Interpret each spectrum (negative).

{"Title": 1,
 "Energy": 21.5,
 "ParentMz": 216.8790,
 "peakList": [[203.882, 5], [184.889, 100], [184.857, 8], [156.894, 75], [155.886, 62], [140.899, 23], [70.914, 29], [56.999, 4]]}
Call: Likely inorganic or metal-containing ion. tR 1129 s.

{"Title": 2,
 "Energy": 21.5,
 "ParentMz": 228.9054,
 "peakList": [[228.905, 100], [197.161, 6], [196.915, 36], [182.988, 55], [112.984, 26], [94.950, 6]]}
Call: Likely inorganic or metal-containing ion. The spectrum may be mixed. tR 1131 s.

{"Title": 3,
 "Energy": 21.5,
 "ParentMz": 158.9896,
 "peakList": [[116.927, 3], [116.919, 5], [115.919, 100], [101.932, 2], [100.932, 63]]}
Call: Likely inorganic or metal-containing ion. The spectrum may be mixed. tR 1132 s.

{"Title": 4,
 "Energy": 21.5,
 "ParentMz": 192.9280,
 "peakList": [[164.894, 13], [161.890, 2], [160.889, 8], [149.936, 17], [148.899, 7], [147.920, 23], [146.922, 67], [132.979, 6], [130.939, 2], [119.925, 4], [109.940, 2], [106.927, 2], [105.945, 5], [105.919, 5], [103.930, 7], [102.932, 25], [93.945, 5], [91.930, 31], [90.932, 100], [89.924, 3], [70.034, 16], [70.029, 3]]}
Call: Likely inorganic or metal-containing ion. tR 1129 s.

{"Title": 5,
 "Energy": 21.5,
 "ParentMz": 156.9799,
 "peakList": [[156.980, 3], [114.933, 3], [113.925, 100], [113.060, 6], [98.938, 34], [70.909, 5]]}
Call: Likely inorganic or metal-containing ion. tR 1132 s.

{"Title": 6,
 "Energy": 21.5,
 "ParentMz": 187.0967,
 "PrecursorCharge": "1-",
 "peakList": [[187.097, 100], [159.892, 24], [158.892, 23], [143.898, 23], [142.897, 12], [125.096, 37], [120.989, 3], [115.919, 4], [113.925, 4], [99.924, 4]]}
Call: Likely inorganic or metal-containing ion. A better scan would help confirm this. tR 1130 s.

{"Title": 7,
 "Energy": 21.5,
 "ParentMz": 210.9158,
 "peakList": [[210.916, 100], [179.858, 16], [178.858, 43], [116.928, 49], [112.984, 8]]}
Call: Likely inorganic or metal-containing ion. tR 1131 s.

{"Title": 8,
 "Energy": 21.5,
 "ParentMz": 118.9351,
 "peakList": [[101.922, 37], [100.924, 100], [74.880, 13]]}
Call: Likely inorganic or metal-containing ion. A better scan would help confirm this. The spectrum may be mixed. tR 1130 s.

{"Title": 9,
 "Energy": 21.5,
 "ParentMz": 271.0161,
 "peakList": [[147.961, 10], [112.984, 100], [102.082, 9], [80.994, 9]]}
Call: Likely inorganic or metal-containing ion. tR 1129 s.

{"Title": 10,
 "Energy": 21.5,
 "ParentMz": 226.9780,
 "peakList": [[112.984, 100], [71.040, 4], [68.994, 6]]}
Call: Likely inorganic or metal-containing ion. A better scan would help confirm this. tR 1133 s.

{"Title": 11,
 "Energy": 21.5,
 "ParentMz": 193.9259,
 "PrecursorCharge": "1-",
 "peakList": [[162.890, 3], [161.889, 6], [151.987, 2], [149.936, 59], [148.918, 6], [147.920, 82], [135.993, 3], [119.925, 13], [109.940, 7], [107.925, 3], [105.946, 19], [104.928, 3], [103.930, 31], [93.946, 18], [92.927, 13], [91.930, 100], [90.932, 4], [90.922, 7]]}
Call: Likely inorganic or metal-containing ion. tR 1129 s.

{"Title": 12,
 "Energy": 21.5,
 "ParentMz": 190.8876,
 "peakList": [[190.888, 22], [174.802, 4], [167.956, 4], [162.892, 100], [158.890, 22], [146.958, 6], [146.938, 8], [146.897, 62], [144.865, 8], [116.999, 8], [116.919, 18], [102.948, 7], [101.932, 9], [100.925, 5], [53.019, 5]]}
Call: Likely inorganic or metal-containing ion. The spectrum may be mixed. tR 1130 s.

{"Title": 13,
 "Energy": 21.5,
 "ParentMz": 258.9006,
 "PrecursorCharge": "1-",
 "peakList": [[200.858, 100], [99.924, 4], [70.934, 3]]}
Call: Likely inorganic or metal-containing ion. A better scan would help confirm this. tR 1129 s.

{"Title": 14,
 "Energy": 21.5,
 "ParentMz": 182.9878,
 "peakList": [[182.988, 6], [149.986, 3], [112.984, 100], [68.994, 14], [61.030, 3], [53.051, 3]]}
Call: Likely inorganic or metal-containing ion. tR 1131 s.

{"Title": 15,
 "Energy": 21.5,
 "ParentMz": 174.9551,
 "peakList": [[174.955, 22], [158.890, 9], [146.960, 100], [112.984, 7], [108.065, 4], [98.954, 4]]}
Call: Tentative composition C4ClN2O4-. tR 1131 s.
Candidates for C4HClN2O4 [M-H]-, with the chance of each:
1-chloro-1,3-diazinane-2,4,5,6-tetrone, O=C1NC(=O)N(Cl)C(=O)C1=O (0.13)
O=C1NC(=O)C(=O)N(Cl)C1=O (in silico) (0.03)
none of these (0.84)
Peaks:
146.960 C3ClN2O3- (loss of CO)
174.955 C4ClN2O4- precursor

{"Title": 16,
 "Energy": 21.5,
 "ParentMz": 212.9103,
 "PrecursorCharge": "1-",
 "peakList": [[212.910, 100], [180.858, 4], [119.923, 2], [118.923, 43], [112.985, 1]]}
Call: Likely inorganic or metal-containing ion. tR 1132 s.

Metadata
Organism: Solanum lycopersicum
Mass spectrometer: Thermo Q Exactive Plus Orbitrap
Material: roots
Strain: Moneymaker
Extract: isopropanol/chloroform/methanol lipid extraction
Method: C30 reversed phase, negative mode
Treatment: control (no waterlogging)
Sample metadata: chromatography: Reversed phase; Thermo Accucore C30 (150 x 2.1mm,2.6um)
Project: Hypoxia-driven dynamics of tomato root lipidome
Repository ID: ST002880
